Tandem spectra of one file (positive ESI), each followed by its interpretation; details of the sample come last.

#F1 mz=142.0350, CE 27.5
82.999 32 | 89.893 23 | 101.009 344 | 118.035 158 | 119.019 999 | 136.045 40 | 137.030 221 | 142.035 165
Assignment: Reads as magnesium adduct ion (MgC4H8NO3+).

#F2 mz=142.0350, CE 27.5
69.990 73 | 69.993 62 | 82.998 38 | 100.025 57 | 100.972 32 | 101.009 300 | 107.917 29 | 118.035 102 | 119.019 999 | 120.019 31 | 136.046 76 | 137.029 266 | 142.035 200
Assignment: Reads as magnesium adduct ion (MgC4H8NO3+).

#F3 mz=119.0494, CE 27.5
65.039 205 [C5H5+ (C3H2O lost)] | 79.055 10 | 91.055 999 [C7H7+ (CO lost)] | 92.058 21 | 103.054 16 | 104.063 10 | 117.070 27 | 119.049 320 [precursor]
Assignment: Ion formula C8H7O+; adduct and structure open.
Candidates, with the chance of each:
Phenylacetic acid, O=C(O)Cc1ccccc1 as [M+H-H2O]+ (0.30)
4-ethenylidenecyclohexa-2,5-dien-1-one, C=C=C1C=CC(=O)C=C1 as [M+H]+ (0.04)
not listed (0.66)

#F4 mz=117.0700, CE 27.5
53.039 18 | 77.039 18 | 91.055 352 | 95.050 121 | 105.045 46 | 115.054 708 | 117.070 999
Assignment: Ion formula C9H9+; adduct and structure open.

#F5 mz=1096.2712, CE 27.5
79.055 16 | 89.039 140 [C7H5+] | 107.049 28 | 117.034 117 [C8H5O+] | 135.044 239 [C8H7O2+] | 137.023 17 | 139.039 20 | 145.028 138 [C9H5O2+] | 163.039 999 [C9H7O3+] | 221.059 60 [C15H9O2+] | 239.070 31 | 249.054 116 [C16H9O3+] | 267.065 45 [C16H11O4+] | 277.049 81 [C17H9O4+] | 295.060 234 [C17H11O5+] | 313.070 160 [C17H13O6+] | 341.065 93 [C18H13O7+] | 359.076 98 [C18H15O8+]
Assignment: C54H50NO24+; most likely C54H46O24 as [M+NH4]+. No structure assigned.
Candidates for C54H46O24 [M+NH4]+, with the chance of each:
O=C(C=CC1=CC2C(c3ccc(O)c(O)c3)C(C(=O)O)C1C(=O)C21OC2C3C=C(C=CC(=O)OC(Cc4ccc(O)c(O)c4)C(=O)O)C(C(C(=O)O)C3c3ccc(O)c(O)c3)C2(O)O1)OC(Cc1ccc(O)c(O)c1)C(=O)O (0.38)
not listed (0.62)

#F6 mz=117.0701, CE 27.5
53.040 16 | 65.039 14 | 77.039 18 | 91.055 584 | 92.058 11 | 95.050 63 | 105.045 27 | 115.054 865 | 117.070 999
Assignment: Ion formula C9H9+; adduct and structure open.

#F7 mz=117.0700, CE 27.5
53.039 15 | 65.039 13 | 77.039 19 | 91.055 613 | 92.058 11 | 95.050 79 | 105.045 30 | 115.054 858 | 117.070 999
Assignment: Ion formula C9H9+; adduct and structure open.

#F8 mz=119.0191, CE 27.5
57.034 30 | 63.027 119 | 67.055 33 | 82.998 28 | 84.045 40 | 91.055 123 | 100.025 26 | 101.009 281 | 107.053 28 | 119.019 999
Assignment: Neutral losses: H2O to 101.009. Formula: undetermined. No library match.

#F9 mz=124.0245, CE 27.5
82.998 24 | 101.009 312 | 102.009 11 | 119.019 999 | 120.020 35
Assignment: Reads as magnesium adduct ion (MgC4H6NO2+).

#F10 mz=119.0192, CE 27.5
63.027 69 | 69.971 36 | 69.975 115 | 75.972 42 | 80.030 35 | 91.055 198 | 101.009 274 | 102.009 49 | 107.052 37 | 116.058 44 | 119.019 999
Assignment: Neutral losses: H2O to 101.009. Formula: undetermined. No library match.

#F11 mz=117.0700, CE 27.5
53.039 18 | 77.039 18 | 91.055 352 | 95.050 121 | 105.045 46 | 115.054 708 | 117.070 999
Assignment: Ion formula C9H9+; adduct and structure open.

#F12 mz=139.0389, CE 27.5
65.039 650 [C5H5+ (C2H2O3 lost)] | 66.043 14 | 93.034 408 [C6H5O+ (CH2O2 lost)] | 95.050 11 | 98.976 26 | 111.044 999 [C6H7O2+ (CO lost)] | 112.048 20 | 116.986 17 | 121.040 11 | 139.039 81 [precursor]
Assignment: [M+H]+ of C7H6O3; best candidate, uncertain: 3,4-Dihydroxybenzaldehyde, O=Cc1ccc(O)c(O)c1.
Candidates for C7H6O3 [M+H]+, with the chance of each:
3,4-Dihydroxybenzaldehyde, O=Cc1ccc(O)c(O)c1 (0.58)
2,3-Dihydroxybenzaldehyde, O=Cc1cccc(O)c1O (0.06)
2,5-Dihydroxybenzaldehyde, O=Cc1cc(O)ccc1O (0.04)
not listed (0.32)

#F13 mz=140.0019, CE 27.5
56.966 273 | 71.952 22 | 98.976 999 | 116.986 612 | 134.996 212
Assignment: Reads as inorganic or metal-containing ion.

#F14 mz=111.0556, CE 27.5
56.050 50 [C3H6N+ (C2HNO lost)] | 56.966 25 | 69.034 33 | 81.045 52 [C4H5N2+ (CH2O lost)] | 82.053 948 | 83.061 975 [C4H7N2+ (CO lost)] | 84.045 15 | 84.064 16 | 84.081 13 | 111.056 999 [precursor]
Assignment: [M+H]+ of C5H6N2O, probably Imidazole-4-acetaldehyde, O=CCc1c[nH]cn1. Class: Azoles.
Candidates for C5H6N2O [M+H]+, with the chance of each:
Imidazole-4-acetaldehyde, O=CCc1c[nH]cn1 (0.82)
not listed (0.18)

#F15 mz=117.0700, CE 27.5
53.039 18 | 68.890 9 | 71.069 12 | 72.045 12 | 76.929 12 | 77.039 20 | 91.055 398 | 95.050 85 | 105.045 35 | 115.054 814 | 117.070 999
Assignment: Ion formula C9H9+; adduct and structure open.

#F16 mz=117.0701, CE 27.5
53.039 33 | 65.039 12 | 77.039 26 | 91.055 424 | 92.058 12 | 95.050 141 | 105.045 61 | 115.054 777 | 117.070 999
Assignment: Ion formula C9H9+; adduct and structure open.

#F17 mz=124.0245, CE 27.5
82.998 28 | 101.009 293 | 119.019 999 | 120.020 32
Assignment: Reads as magnesium adduct ion (MgC4H6NO2+).

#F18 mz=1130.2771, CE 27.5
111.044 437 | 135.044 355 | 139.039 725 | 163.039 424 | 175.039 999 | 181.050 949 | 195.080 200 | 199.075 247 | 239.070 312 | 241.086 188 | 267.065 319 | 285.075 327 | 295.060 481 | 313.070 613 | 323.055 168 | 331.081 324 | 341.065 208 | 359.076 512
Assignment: By mass alone: 139.039 C7H7O3+, 111.044 C6H7O2+. Formula: undetermined. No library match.

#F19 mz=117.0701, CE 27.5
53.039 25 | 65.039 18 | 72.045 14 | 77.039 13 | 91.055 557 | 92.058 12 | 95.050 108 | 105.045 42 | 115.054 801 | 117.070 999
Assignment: Ion formula C9H9+; adduct and structure open.

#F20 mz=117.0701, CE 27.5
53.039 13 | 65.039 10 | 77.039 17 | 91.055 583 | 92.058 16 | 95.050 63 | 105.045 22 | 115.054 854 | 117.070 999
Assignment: Ion formula C9H9+; adduct and structure open.

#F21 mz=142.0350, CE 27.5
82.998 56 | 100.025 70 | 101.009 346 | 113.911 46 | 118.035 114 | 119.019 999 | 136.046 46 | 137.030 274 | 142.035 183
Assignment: Reads as magnesium adduct ion (MgC4H8NO3+).

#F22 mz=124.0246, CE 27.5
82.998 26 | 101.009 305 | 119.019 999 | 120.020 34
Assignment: Reads as magnesium adduct ion (MgC4H6NO2+).

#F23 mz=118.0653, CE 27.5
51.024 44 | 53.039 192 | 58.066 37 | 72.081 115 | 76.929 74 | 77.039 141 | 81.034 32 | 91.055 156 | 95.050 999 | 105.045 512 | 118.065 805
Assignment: Tentative composition C8H8N+. Much of the strong signal is not assigned to this ion.

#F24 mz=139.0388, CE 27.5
65.039 610 [C5H5+ (C2H2O3 lost)] | 66.043 17 | 93.034 333 [C6H5O+ (CH2O2 lost)] | 98.985 12 | 111.044 999 [C6H7O2+ (CO lost)] | 112.048 26 | 116.986 11 | 125.024 12 | 139.039 74 [precursor]
Assignment: [M+H]+ of C7H6O3; best candidate, uncertain: 3,4-Dihydroxybenzaldehyde, O=Cc1ccc(O)c(O)c1.
Candidates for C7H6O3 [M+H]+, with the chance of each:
3,4-Dihydroxybenzaldehyde, O=Cc1ccc(O)c(O)c1 (0.58)
2,3-Dihydroxybenzaldehyde, O=Cc1cccc(O)c1O (0.06)
2,5-Dihydroxybenzaldehyde, O=Cc1cc(O)ccc1O (0.04)
not listed (0.32)

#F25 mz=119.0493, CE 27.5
55.055 11 | 65.039 164 [C5H5+ (C3H2O lost)] | 79.055 22 | 91.055 999 [C7H7+ (CO lost)] | 92.058 20 | 93.070 19 | 95.050 26 | 103.055 42 | 104.062 41 | 115.054 20 | 117.070 100 | 119.049 252 [precursor]
Assignment: Ion formula C8H7O+; adduct and structure open.
Candidates, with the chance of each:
Phenylacetic acid, O=C(O)Cc1ccccc1 as [M+H-H2O]+ (0.30)
4-ethenylidenecyclohexa-2,5-dien-1-one, C=C=C1C=CC(=O)C=C1 as [M+H]+ (0.04)
not listed (0.66)
